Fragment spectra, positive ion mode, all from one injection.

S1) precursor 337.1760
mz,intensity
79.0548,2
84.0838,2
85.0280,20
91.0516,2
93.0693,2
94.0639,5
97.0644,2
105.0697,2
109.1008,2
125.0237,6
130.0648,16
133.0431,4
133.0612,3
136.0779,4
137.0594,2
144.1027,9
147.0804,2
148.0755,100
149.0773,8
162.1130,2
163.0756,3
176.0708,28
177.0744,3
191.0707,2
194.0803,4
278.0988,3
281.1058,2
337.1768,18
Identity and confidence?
Best ion formula, uncertain: C17H25N2O5+. RT 2.9 min.
Assigned peaks: 337.1768 = C17H25N2O5+ (precursor); 194.0803 = C10H12NO3+; 176.0708 = C10H10NO2+; 148.0755 = C9H10NO+; 144.1027 = C7H14NO2+; 130.0648 = C9H8N+; 125.0237 = C6H5O3+; 85.0280 = C4H5O2+
Candidates for C17H24N2O5 [M+H]+, with the chance of each: C[N+](C)(C)CC(CC(=O)[O-])OC(=O)CCC(=O)Nc1ccccc1 (in silico): 0.14; other: 0.86

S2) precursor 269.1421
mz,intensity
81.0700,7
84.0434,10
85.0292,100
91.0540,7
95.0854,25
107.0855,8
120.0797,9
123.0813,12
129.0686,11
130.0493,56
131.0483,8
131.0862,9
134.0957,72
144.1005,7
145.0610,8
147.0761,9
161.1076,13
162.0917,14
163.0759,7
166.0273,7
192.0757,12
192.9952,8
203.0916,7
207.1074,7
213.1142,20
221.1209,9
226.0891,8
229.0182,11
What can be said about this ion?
Small ions: 161.1076 C10H13N2+, 107.0855 C8H11+, 95.0854 C7H11+, 91.0540 C7H7+, 81.0700 C6H9+. RT 2.9 min.

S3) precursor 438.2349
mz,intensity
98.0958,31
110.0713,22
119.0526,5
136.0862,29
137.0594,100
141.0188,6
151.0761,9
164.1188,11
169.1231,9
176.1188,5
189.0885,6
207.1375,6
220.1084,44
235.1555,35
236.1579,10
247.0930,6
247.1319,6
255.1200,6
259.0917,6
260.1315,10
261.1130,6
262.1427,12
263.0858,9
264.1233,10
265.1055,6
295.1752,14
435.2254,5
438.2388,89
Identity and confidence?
Losses from the precursor: C8H13NO5 to 235.1555. Small ions: 141.0188 C6H5O4+, 136.0862 C7H10N3+, 110.0713 C5H8N3+, 98.0958 C6H12N+. Often a marker: 110.0713 (histidine immonium); isomers are possible. Formula candidates: C20H32N5O6+ 0.10. RT 2.9 min.

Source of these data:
Organism or sample type: Homo sapiens
Acquired on: maXis
Treatment: storage in freezer for 3 months
Material: urine
Project: Urine Storage Study 5.16.22
